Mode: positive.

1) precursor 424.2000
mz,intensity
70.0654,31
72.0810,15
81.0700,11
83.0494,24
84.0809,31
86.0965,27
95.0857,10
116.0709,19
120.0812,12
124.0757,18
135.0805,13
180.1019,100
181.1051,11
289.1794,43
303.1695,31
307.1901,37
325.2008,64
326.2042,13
Small ions: 120.0812 C8H10N+, 116.0709 C5H10NO2+, 95.0857 C7H11+, 86.0965 C5H12N+, 84.0809 C5H10N+, 81.0700 C6H9+, 72.0810 C4H10N+, 70.0654 C4H8N+. RT 2.7 min.

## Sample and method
Species: Mus musculus
Acquired on: Q Exactive
Preparation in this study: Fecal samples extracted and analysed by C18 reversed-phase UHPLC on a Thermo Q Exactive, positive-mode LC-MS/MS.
Material: feces
Time: before sleep disruption
Strain: C57BL/6N
Medium: regular chow diet
Latitude and longitude as deposited: 42.06 N, 87.67 W
Method: C18 RP UHPLC, Q Exactive, positive mode
Treatment: control (no sleep disruption)
Title: ONR MouseStudy
MassIVE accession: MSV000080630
